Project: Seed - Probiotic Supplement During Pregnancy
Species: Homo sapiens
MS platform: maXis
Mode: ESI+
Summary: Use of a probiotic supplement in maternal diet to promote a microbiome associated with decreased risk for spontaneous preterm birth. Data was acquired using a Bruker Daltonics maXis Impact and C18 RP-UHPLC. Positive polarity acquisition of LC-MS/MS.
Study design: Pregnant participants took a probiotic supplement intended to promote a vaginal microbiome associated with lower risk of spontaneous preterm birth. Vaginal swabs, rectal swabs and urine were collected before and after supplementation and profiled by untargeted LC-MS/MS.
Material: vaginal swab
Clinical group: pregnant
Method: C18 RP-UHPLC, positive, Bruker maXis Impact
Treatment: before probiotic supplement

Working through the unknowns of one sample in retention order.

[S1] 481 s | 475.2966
147.1151 6
251.0449 100 <C12H12O4P+>
252.0510 14
307.1090 92 <C16H20O4P+>
308.1115 12
363.1719 79 <C20H28O4P+>
364.1757 14
419.2409 6
437.3493 5
472.3693 8
Which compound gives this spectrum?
Tentatively bis(2,4-ditert-butylphenyl) hydrogen phosphate, CC(C)(C)c1ccc(OP(=O)(O)Oc2ccc(C(C)(C)C)cc2C(C)(C)C)c(C(C)(C)C)c1 (C28H43O4P, [M+H]+). Class: Organic phosphoric acids and derivatives. Confidence 0.57.
Structure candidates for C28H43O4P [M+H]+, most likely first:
- bis(2,4-ditert-butylphenyl) hydrogen phosphate, CC(C)(C)c1ccc(OP(=O)(O)Oc2ccc(C(C)(C)C)cc2C(C)(C)C)c(C(C)(C)C)c1: 57%
- none of these: 43%

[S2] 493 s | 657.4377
163.1089 25
219.1712 24
267.1214 100 <C14H19O5+>
268.1240 15
323.1827 93
324.1870 18
415.1724 25 <C23H27O7+>
433.1831 17 <C23H29O8+>
471.2409 19 <C27H35O7+>
527.3021 29 <C31H43O7+>
What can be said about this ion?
Tentatively CC(C)(C)c1cc(CCC(=O)OCC(CO)(CO)COC(=O)CCc2cc(C(C)(C)C)c(O)c(C(C)(C)C)c2)cc(C(C)(C)C)c1O (C39H60O8, [M+H]+). Class: Benzene and substituted derivatives. Confidence 0.64.
Structure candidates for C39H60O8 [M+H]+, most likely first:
- CC(C)(C)c1cc(CCC(=O)OCC(CO)(CO)COC(=O)CCc2cc(C(C)(C)C)c(O)c(C(C)(C)C)c2)cc(C(C)(C)C)c1O: 64%
- CC(C)(C)c1cc(CCC(=O)OCC(C)(COC(=O)CCc2cc(C(C)(C)C)c(O)c(C(C)(C)C)c2)C(O)O)cc(C(C)(C)C)c1O: 7%
- none of these: 29%

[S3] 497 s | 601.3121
179.0654 14
259.0324 22
315.0963 42
316.0979 5
443.1819 5 <C19H33NaO8P+>
471.1783 8 <C20H33NaO9P+>
499.2429 12
527.2380 15 <C24H41NaO9P+ loss of C4H10O>
545.2502 17 <C24H43NaO10P+ loss of C4H8>
601.3113 100 <C28H51NaO10P+ (precursor)>
What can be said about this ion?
Ion C28H51NaO10P+, likely [M+Na]+ of C28H51O10P; structure open. A better scan would help confirm this. Confidence 0.79.

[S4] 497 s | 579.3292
162.9773 9
180.9872 51
216.9873 16
219.0034 8 <C7H8O6P+>
234.9995 20 <C7H8O7P+>
237.0491 8
244.9823 18 <C8H6O7P+>
262.9930 100 <C8H8O8P+>
263.9983 9
319.0563 16
Annotation?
Tentative composition C28H52O10P+. Confidence 0.67.

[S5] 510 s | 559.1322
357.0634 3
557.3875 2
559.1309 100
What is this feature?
Reads as siloxane background ion. A better scan would help confirm this. Confidence 0.93.

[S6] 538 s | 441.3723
95.0829 10
133.1007 7 <C10H13+>
147.1160 10 <C11H15+>
149.0977 7 <C10H13O+>
177.1613 10
184.8888 7
235.1686 11 <C15H23O2+>
287.2359 17 <C20H31O+>
423.3554 7
441.3738 100 <C30H49O2+ (precursor)>
Best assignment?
Tentative composition C30H49O2+. Confidence 0.75.
Structure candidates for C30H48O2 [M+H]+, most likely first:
- 11-oxo-alpha-amyrin, CC1CCC2(C)CCC3(C)C(=CC(=O)C4C5(C)CCC(O)C(C)(C)C5CCC43C)C2C1C: 13%
- 11-oxo-beta-amyrin, CC1(C)CCC2(C)CCC3(C)C(=CC(=O)C4C5(C)CCC(O)C(C)(C)C5CCC43C)C2C1: 10%
- none of these: 77%

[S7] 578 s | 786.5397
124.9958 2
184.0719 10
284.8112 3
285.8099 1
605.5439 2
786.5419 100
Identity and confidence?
Tentative composition C44H78NNaO7P+. This ion alone may not settle the call. Confidence 0.72.

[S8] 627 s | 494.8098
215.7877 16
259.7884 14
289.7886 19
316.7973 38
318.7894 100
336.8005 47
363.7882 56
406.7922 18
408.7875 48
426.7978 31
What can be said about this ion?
Reads as inorganic or metal-containing ion. Confidence 0.80.

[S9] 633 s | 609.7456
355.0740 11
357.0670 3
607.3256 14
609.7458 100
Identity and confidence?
Reads as siloxane background ion. A better scan would help confirm this. Confidence 0.93.

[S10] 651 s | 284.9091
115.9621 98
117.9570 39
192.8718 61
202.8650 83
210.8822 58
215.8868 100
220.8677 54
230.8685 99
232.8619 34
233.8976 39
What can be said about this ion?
Reads as inorganic or metal-containing ion. Confidence 0.80.

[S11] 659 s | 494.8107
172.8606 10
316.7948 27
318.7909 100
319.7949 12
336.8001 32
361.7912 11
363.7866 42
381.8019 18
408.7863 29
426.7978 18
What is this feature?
Reads as inorganic or metal-containing ion. Confidence 0.80.

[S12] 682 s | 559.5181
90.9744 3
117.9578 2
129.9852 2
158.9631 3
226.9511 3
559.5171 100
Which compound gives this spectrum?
The ion is C34H68N2NaO2+. This ion alone may not settle the call.

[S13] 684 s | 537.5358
281.2923 22 <C18H37N2+>
282.2769 100 <C18H36NO+>
283.2790 27
289.7871 5
299.3034 21 <C18H39N2O+>
318.7902 18
363.7877 14
408.7868 9
453.7824 8
537.5286 5
Identity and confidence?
[M+H]+ of C34H68N2O2; a weak lead is N-[2-(hexadecanoylamino)ethyl]hexadecanamide, CCCCCCCCCCCCCCCC(=O)NCCNC(=O)CCCCCCCCCCCCCCC or something close to it. Class: Fatty Acyls. A better scan would help confirm this. Confidence 0.68.
Structure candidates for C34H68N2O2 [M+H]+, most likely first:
- N-[2-(hexadecanoylamino)ethyl]hexadecanamide, CCCCCCCCCCCCCCCC(=O)NCCNC(=O)CCCCCCCCCCCCCCC: 68%
- none of these: 32%

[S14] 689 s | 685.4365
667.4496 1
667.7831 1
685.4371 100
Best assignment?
The ion is C42H63NaO4P+. This ion alone may not settle the call.

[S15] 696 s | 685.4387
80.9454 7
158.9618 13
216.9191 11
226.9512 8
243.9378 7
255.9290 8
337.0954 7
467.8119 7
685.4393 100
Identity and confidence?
Tentative composition C42H63NaO4P+. This ion alone may not settle the call.

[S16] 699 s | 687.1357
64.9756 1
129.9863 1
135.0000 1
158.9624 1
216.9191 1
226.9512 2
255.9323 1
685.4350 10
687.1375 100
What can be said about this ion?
Reads as inorganic or metal-containing ion. A better scan would help confirm this. Confidence 0.69.

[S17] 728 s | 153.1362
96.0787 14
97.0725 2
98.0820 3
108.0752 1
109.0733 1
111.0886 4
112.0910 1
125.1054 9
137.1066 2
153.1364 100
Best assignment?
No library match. Formula: undetermined. Losses from the precursor: C2H4 to 125.1054, C3H6 to 111.0886, C4H8 to 97.0725.

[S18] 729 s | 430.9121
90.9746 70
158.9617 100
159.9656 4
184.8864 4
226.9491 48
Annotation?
Reads as inorganic or metal-containing ion. Confidence 0.80.

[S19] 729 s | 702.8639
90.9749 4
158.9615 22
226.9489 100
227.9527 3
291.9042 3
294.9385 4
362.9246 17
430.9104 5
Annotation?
Reads as salt cluster ion (C7H14O21P2Na9+). Confidence 0.82.

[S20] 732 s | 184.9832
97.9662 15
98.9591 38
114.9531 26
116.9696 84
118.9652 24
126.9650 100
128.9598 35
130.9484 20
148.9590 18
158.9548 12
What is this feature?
Reads as inorganic or metal-containing ion. Confidence 0.80.

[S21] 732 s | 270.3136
102.1263 12 <C6H16N+>
106.0863 3
156.8877 6
158.1869 4
158.8882 5
184.2034 4
186.2199 29 <C12H28N+ loss of C6H12>
187.2225 5
254.2450 9
270.3129 100 <C18H40N+ (precursor)>
Identity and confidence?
Tentative composition C18H40N+. Confidence 0.62.

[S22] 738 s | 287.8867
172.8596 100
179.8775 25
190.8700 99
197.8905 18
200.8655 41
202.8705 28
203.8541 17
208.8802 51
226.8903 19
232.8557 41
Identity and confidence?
Reads as inorganic or metal-containing ion. Confidence 0.80.

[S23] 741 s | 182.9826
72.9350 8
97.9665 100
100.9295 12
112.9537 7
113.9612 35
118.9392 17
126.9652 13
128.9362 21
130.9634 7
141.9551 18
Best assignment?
Reads as inorganic or metal-containing ion. Confidence 0.80.
